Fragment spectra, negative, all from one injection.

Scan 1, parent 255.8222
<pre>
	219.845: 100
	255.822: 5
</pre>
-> Likely inorganic or metal-containing ion. A better scan would help confirm this. (p = 0.78). It comes off at 51 s. Collision energy 30.

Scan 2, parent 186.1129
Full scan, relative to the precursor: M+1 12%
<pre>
	186.113: 100 (precursor)
	125.096: 76 (C8H13O-)
	139.872: 9
	142.123: 6 (C8H16NO-)
</pre>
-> Tentatively 9-amino-9-oxononanoic acid, NC(=O)CCCCCCCC(=O)O (C9H17NO3, [M-H]-). (p = 0.59). It comes off at 53 s. Collision energy 30.
Ranked candidates for C9H17NO3 [M-H]-: 9-amino-9-oxononanoic acid, NC(=O)CCCCCCCC(=O)O 0.59; 3-(2-amino-2-oxoethyl)-5-methylhexanoic acid, CC(C)CC(CC(N)=O)CC(=O)O 0.04; something else 0.37

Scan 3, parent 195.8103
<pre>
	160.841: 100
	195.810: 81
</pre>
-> Likely inorganic or metal-containing ion. (p = 0.80). It comes off at 52 s. Collision energy 30.

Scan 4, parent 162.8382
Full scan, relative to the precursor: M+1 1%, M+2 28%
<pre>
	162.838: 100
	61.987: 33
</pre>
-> Likely inorganic or metal-containing ion. A better scan would help confirm this. (p = 0.78). It comes off at 51 s. Collision energy 30.

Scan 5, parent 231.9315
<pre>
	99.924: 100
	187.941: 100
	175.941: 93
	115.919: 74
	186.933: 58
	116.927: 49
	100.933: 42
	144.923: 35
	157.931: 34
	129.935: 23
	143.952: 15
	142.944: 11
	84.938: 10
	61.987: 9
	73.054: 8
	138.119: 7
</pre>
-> Likely inorganic or metal-containing ion. (p = 0.80). It comes off at 52 s. Collision energy 30.

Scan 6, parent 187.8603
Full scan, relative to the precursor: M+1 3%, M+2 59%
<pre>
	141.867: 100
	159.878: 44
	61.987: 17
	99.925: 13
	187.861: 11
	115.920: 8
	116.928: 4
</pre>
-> Likely inorganic or metal-containing ion. (p = 0.80). It comes off at 53 s. Collision energy 30.

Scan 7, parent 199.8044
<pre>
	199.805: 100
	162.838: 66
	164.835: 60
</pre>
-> Likely inorganic or metal-containing ion. A better scan would help confirm this. (p = 0.78). It comes off at 52 s. Collision energy 30.

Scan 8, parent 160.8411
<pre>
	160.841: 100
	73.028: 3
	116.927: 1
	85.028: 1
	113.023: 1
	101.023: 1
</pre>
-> Likely inorganic or metal-containing ion. A better scan would help confirm this. (p = 0.74). It comes off at 51 s. Collision energy 30.

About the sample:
Organism or sample type: Arabidopsis thaliana
Instrument: Thermo Q Exactive HF hybrid Orbitrap
Run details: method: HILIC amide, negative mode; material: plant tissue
Dataset: Arabidopsis Nit1 knockout metabolomics
